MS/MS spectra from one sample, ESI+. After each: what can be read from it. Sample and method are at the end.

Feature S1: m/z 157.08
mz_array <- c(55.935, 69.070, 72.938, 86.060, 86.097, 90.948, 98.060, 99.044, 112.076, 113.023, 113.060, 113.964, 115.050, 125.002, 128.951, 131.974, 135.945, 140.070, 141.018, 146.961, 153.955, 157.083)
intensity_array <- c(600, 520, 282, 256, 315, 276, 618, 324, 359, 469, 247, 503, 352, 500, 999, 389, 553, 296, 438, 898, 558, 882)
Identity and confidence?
By mass alone: 69.070 C5H9+. Formula: undetermined. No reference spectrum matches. Elutes at 267 s.

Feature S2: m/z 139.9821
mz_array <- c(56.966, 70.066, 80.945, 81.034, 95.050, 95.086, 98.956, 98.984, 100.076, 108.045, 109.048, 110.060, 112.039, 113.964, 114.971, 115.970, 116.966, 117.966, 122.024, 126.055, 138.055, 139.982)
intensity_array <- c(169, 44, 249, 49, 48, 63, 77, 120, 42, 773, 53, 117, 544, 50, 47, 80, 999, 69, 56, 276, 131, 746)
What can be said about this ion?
Formula: undetermined. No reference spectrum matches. Elutes at 267 s.

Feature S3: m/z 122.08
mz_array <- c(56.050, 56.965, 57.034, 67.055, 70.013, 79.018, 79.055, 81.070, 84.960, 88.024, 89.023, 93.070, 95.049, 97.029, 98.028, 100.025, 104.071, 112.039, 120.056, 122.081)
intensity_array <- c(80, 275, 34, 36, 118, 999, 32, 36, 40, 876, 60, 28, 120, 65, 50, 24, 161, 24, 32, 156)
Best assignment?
By mass alone: 104.071 C4H10NO2+. Formula: undetermined. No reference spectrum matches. Elutes at 267 s.

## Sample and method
Organism: Nostoc punctiforme
Instrument: Q Exactive
Study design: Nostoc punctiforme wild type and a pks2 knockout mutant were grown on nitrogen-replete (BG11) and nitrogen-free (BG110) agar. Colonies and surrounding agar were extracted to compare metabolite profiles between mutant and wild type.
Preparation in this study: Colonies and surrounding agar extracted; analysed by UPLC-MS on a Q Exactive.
Extract: colony and surrounding agar
Genotype: wild type
Strain: ATCC 29133 (PCC 73102)
Medium: BG110 agar (no nitrogen)
Title: Nostoc punctiforme ATCC 29133
Accession: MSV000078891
